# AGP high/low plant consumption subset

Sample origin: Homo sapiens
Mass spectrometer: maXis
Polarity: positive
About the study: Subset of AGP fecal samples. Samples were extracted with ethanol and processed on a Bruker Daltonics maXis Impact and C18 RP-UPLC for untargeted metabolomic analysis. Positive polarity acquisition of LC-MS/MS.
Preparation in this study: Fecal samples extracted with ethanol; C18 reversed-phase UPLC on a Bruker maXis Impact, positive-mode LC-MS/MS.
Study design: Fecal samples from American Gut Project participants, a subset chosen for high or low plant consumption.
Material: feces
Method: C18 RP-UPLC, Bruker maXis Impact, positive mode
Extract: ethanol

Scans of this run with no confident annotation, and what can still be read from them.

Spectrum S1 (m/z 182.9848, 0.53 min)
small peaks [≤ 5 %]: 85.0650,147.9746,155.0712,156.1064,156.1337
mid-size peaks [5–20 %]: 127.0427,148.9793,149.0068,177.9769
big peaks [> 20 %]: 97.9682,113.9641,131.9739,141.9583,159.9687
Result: Likely inorganic or metal-containing ion. Estimated probability 0.80.

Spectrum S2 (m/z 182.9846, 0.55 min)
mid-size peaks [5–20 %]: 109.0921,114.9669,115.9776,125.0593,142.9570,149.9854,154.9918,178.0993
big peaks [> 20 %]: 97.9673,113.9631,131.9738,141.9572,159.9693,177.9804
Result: Likely inorganic or metal-containing ion. Estimated probability 0.80.

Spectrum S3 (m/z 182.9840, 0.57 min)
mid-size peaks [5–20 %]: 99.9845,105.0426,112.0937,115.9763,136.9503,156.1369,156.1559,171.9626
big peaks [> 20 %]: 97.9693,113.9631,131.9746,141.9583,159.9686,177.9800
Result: Likely inorganic or metal-containing ion. Estimated probability 0.80.

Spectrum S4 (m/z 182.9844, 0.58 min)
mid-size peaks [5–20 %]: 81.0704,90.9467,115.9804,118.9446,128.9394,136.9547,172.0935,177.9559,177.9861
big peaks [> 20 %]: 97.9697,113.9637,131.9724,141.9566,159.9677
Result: Likely inorganic or metal-containing ion. Estimated probability 0.80.

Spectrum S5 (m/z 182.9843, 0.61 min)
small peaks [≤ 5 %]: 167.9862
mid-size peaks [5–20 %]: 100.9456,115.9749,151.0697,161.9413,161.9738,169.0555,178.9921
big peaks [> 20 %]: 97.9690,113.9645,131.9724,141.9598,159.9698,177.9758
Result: Likely inorganic or metal-containing ion. Estimated probability 0.80.

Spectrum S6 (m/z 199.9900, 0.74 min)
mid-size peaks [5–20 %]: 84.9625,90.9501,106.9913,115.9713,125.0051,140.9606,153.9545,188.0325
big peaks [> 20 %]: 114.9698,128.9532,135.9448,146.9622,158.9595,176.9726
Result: Likely inorganic or metal-containing ion. Estimated probability 0.80.

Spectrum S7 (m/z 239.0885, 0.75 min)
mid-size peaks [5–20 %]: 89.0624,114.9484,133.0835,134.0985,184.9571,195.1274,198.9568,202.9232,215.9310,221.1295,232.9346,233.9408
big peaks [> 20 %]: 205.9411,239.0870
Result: Best ion formula, uncertain: C10H16NaO5+. This spectrum alone may not be enough to confirm it. Much of the strong signal is not assigned to this ion.

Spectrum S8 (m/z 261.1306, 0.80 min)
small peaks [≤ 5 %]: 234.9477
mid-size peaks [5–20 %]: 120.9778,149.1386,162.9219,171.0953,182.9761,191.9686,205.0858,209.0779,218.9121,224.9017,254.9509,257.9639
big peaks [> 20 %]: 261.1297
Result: Best ion formula, uncertain: C10H22NaO6+. This ion alone may not settle the call.

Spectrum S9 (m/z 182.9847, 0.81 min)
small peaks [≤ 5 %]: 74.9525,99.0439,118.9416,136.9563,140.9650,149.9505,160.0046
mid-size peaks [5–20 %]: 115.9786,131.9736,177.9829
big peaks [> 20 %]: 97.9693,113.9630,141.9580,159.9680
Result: Likely inorganic or metal-containing ion. Estimated probability 0.80.

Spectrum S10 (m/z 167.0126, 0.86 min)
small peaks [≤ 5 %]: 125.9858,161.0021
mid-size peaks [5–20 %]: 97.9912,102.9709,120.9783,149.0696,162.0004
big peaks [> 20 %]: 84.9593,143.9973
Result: Likely inorganic or metal-containing ion. Estimated probability 0.80.

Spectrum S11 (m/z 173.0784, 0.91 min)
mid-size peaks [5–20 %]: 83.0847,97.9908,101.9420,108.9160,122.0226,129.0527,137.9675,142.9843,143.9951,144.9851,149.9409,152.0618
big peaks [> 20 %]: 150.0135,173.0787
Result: Best ion formula, uncertain: C6H14NaO4+. This spectrum alone may not be enough to confirm it.

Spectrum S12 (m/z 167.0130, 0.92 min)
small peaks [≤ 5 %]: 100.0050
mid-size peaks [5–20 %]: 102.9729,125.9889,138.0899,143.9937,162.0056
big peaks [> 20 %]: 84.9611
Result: Likely inorganic or metal-containing ion. Estimated probability 0.80.

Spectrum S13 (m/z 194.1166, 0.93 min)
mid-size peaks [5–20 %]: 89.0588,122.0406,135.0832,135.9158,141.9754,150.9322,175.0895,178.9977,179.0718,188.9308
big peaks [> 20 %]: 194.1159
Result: Best ion formula, uncertain: C11H16NO2+. This scan alone may not settle the call.

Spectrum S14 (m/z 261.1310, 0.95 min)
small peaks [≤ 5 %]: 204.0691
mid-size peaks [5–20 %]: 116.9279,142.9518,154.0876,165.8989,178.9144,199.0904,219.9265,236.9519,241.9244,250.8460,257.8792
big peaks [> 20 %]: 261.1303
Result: Best ion formula, uncertain: C10H22NaO6+. This ion alone may not settle the call.

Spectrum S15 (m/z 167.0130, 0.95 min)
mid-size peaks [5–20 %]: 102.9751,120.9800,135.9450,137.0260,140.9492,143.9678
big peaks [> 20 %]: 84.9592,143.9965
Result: Likely inorganic or metal-containing ion. Estimated probability 0.80.

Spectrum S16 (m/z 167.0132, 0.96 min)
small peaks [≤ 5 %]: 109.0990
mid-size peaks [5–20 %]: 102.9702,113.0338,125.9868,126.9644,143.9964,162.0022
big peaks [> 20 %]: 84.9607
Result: Likely inorganic or metal-containing ion. Estimated probability 0.80.

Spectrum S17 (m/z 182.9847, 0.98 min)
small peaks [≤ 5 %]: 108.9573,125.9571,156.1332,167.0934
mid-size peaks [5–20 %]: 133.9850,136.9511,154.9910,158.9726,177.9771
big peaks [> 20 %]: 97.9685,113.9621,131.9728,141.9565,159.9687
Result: Likely inorganic or metal-containing ion. Estimated probability 0.80.

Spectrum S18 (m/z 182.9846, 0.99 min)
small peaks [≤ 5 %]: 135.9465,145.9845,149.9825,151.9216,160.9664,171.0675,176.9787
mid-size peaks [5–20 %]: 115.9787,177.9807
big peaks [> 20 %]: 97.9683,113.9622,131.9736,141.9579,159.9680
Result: Likely inorganic or metal-containing ion. Estimated probability 0.80.

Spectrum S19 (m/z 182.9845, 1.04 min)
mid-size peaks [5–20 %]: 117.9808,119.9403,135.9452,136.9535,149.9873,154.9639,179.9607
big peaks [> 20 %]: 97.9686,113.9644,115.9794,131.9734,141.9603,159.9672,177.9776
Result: Likely inorganic or metal-containing ion. Estimated probability 0.80.

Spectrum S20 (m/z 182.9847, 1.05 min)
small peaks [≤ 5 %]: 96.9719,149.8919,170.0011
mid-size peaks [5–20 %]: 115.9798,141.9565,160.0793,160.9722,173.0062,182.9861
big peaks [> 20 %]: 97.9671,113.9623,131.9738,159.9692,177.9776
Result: Likely inorganic or metal-containing ion. Estimated probability 0.80.

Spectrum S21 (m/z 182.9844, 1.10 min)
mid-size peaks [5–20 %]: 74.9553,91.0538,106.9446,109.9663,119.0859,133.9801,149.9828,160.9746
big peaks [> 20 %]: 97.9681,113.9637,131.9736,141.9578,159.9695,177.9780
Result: Likely inorganic or metal-containing ion. Estimated probability 0.80.

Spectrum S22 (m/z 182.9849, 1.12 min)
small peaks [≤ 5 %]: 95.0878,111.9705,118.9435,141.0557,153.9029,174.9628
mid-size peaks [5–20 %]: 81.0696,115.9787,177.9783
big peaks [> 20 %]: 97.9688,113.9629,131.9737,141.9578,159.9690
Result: Likely inorganic or metal-containing ion. Estimated probability 0.80.

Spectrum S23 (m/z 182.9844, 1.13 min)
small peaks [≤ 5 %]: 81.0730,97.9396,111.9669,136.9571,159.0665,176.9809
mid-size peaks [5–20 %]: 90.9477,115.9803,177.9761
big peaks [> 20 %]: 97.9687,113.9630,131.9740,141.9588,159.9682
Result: Likely inorganic or metal-containing ion. Estimated probability 0.80.

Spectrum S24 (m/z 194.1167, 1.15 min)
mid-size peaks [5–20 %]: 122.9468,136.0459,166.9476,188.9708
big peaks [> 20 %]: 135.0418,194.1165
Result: Best ion formula, uncertain: C11H16NO2+. This scan alone may not settle the call.

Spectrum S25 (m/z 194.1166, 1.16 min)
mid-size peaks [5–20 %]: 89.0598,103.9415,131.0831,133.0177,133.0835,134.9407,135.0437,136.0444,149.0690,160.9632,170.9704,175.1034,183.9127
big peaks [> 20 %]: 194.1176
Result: Best ion formula, uncertain: C11H16NO2+. This scan alone may not settle the call.

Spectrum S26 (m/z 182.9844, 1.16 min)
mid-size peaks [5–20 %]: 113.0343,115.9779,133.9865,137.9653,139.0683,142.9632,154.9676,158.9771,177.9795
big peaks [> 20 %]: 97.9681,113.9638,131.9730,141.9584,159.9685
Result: Likely inorganic or metal-containing ion. Estimated probability 0.80.

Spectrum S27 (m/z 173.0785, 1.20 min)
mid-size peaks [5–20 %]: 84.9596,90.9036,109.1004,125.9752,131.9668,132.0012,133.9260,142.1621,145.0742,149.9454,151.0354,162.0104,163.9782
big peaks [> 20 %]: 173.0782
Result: Best ion formula, uncertain: C6H14NaO4+. This spectrum alone may not be enough to confirm it.

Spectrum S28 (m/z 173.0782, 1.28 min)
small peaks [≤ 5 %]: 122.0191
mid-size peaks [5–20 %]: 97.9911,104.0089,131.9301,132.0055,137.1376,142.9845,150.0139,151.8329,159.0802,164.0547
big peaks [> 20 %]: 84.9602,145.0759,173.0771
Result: Best ion formula, uncertain: C6H14NaO4+. This spectrum alone may not be enough to confirm it.

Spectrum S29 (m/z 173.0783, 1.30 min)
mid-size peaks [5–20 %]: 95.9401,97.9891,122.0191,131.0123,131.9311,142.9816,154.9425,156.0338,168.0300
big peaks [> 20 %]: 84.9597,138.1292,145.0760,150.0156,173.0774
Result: Best ion formula, uncertain: C6H14NaO4+. This spectrum alone may not be enough to confirm it. Much of the strong signal is not assigned to this ion.
